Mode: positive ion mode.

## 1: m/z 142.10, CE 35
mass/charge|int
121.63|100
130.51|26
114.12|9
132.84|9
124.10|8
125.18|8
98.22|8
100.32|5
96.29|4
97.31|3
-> Best ion formula, uncertain: C6H12N3O+. This spectrum alone may not be enough to confirm it. RT = 16.5 min

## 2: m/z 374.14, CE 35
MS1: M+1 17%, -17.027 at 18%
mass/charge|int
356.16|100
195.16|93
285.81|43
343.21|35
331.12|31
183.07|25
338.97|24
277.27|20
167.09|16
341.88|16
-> Best ion formula, uncertain: C16H24NO9+. This spectrum alone may not be enough to confirm it. RT = 19.4 min

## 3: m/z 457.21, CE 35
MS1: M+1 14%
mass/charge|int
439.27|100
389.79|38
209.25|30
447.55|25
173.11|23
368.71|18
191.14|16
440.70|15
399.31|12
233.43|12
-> Best ion formula, uncertain: C22H33O10+. This spectrum alone may not be enough to confirm it. RT = 22.5 min

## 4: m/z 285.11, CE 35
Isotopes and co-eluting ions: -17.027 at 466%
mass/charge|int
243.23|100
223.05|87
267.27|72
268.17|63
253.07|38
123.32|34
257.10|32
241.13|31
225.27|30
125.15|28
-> Best ion formula, uncertain: C12H17N2O6+. This spectrum alone may not be enough to confirm it. RT = 17.7 min

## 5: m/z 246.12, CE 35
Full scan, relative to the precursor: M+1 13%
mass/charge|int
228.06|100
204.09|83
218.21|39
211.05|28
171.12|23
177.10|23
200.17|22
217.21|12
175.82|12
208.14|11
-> Best ion formula, uncertain: C13H16N3O2+. This spectrum alone may not be enough to confirm it. RT = 17.0 min

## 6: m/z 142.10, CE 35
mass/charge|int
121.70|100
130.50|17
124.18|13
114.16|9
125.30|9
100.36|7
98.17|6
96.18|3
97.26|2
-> Best ion formula, uncertain: C6H12N3O+. This spectrum alone may not be enough to confirm it. RT = 17.2 min

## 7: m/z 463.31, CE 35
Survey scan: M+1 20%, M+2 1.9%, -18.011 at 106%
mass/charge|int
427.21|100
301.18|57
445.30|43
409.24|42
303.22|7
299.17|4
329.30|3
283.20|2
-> Best ion formula, uncertain: C27H43O6+. This spectrum alone may not be enough to confirm it. RT = 21.8 min

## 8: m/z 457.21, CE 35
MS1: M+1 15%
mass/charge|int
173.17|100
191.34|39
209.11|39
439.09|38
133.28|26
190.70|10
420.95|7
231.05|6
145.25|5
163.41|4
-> Best ion formula, uncertain: C22H33O10+. This spectrum alone may not be enough to confirm it. RT = 22.4 min

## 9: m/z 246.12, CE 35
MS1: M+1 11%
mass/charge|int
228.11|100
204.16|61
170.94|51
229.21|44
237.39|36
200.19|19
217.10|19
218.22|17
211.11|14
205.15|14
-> Best ion formula, uncertain: C13H16N3O2+. This spectrum alone may not be enough to confirm it. RT = 16.9 min

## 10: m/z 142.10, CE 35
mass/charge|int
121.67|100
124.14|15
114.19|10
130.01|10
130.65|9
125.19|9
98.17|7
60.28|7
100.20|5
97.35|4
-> Best ion formula, uncertain: C6H12N3O+. This spectrum alone may not be enough to confirm it. RT = 16.6 min

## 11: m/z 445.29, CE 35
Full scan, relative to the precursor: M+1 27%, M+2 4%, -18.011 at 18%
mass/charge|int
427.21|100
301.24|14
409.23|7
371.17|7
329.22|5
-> Best ion formula, uncertain: C27H41O5+. This spectrum alone may not be enough to confirm it. RT = 21.8 min

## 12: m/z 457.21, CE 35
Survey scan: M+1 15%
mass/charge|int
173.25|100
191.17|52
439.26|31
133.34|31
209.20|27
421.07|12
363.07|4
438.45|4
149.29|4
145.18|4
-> Best ion formula, uncertain: C22H33O10+. This spectrum alone may not be enough to confirm it. RT = 22.4 min

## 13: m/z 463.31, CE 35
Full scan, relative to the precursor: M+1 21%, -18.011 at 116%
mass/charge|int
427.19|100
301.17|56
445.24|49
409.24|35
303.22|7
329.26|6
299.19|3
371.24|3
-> Best ion formula, uncertain: C27H43O6+. This spectrum alone may not be enough to confirm it. RT = 21.8 min

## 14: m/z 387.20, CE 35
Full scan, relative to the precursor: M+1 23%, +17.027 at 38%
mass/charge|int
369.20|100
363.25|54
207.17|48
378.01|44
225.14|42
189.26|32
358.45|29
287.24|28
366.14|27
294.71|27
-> Best ion formula, uncertain: C19H31O8+. This spectrum alone may not be enough to confirm it. RT = 19.5 min

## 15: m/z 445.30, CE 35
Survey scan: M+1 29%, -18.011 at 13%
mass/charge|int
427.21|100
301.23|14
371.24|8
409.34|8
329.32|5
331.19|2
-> Best ion formula, uncertain: C27H41O5+. This spectrum alone may not be enough to confirm it. RT = 21.7 min

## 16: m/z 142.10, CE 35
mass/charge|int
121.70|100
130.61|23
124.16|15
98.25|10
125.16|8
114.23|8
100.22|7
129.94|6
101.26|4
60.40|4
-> Best ion formula, uncertain: C6H12N3O+. This spectrum alone may not be enough to confirm it. RT = 16.7 min

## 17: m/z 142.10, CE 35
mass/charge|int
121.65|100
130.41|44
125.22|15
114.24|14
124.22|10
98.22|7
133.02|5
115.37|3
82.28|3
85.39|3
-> Best ion formula, uncertain: C6H12N3O+. This spectrum alone may not be enough to confirm it. RT = 16.8 min

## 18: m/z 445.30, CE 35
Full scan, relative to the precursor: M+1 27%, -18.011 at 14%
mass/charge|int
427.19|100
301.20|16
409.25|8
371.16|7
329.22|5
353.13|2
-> Best ion formula, uncertain: C27H41O5+. This spectrum alone may not be enough to confirm it. RT = 21.8 min

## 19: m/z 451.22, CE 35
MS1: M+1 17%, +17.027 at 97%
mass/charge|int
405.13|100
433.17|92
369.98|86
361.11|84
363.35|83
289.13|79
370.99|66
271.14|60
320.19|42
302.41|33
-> Best ion formula, uncertain: C21H31N4O7+. This spectrum alone may not be enough to confirm it. RT = 21.1 min

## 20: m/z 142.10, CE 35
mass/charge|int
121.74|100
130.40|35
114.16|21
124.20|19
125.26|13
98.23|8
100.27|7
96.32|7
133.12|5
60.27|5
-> Best ion formula, uncertain: C6H12N3O+. This spectrum alone may not be enough to confirm it. RT = 16.8 min

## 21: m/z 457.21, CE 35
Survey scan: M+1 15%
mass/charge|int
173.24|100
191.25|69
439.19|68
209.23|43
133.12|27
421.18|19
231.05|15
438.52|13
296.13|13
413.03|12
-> Best ion formula, uncertain: C22H33O10+. This spectrum alone may not be enough to confirm it. RT = 22.5 min

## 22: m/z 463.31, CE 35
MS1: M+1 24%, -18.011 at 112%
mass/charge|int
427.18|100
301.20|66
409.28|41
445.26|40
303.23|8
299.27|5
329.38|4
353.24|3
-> Best ion formula, uncertain: C27H43O6+. This spectrum alone may not be enough to confirm it. RT = 21.7 min

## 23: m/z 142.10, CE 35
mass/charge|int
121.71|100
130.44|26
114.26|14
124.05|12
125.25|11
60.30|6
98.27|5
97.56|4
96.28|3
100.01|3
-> Best ion formula, uncertain: C6H12N3O+. This spectrum alone may not be enough to confirm it. RT = 16.5 min

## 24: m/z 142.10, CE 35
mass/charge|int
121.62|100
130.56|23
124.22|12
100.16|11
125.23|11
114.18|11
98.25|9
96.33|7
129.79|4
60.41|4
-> Best ion formula, uncertain: C6H12N3O+. This spectrum alone may not be enough to confirm it. RT = 16.5 min

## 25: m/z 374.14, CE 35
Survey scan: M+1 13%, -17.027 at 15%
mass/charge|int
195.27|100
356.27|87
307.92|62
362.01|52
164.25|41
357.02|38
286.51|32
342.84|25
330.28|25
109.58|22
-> Best ion formula, uncertain: C16H24NO9+. This spectrum alone may not be enough to confirm it. RT = 19.4 min

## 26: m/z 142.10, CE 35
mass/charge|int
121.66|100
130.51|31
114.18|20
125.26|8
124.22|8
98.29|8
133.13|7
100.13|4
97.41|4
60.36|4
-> Best ion formula, uncertain: C6H12N3O+. This spectrum alone may not be enough to confirm it. RT = 16.7 min

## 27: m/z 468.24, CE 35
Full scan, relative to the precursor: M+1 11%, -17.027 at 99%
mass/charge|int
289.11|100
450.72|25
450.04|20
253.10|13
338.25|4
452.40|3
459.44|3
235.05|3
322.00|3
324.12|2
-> Best ion formula, uncertain: C20H38NO11+. This spectrum alone may not be enough to confirm it. RT = 21.1 min

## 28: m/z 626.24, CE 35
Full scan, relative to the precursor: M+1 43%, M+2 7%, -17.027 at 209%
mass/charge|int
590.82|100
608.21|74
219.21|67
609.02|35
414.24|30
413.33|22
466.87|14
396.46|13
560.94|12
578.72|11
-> Best ion formula, uncertain: C29H40NO14+. This spectrum alone may not be enough to confirm it. RT = 23.0 min

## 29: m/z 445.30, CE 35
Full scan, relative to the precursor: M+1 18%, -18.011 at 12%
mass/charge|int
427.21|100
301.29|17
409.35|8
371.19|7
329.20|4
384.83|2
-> Best ion formula, uncertain: C27H41O5+. This spectrum alone may not be enough to confirm it. RT = 21.8 min

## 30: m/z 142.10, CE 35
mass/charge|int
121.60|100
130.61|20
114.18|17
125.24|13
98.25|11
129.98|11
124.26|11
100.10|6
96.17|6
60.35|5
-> Best ion formula, uncertain: C6H12N3O+. This spectrum alone may not be enough to confirm it. RT = 16.6 min

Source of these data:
Organism listed for the study: Spinacia oleracea
Mass spectrometer: LTQ-FT (Thermo Fisher Scientific)
Sample: tissue: leaf; organism: Spinacia oleracea; cultivar: Kanaji
Study: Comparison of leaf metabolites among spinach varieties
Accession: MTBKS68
